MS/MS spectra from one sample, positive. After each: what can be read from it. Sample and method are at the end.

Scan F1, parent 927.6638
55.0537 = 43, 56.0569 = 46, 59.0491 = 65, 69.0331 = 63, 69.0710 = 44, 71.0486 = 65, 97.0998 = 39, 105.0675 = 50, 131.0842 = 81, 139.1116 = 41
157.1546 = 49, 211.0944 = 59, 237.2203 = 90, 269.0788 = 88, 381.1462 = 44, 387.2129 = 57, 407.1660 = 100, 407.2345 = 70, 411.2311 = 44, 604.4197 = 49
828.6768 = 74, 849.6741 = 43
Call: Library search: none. Formula: undetermined. By mass alone: 139.1116 C9H15O+, 131.0842 C10H11+, 59.0491 C3H7O+, 55.0537 C4H7+. tR 768 s.

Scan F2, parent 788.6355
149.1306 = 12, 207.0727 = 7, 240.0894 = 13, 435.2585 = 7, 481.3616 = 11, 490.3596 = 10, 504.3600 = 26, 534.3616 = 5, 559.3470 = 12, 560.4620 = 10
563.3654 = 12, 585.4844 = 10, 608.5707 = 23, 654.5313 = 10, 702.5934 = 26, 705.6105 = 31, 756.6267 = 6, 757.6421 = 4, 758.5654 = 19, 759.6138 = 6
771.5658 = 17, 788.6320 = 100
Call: Ion formula probably C46H87NNaO7+. This ion alone may not settle the call. tR 768 s.

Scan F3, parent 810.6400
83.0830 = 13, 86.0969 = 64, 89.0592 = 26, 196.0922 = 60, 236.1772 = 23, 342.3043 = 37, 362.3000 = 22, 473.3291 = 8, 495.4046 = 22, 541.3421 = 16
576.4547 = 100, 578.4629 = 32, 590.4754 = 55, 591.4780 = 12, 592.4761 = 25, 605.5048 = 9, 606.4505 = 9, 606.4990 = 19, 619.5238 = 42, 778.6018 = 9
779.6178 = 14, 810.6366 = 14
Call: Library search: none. Formula: undetermined. By mass alone: 89.0592 C4H9O2+, 86.0969 C5H12N+. Often a marker: 89.0592 (polyethylene glycol unit), 86.0969 (leucine or isoleucine immonium); isomers are possible. tR 769 s.

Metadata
Source: Tunicata
Acquired on: 6545 Q-TOF LC/MS
Preparation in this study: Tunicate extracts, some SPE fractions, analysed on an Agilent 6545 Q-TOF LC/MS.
Study design: Tunicates (mainly Didemnum and Lissoclinum) were collected in 2018 and extracted for LC-MS/MS natural product profiling. The runs are specimen extracts, fractions and blanks.
Run details: method: Agilent 6545 Q-TOF LC/MS; material: tunicate
Dataset: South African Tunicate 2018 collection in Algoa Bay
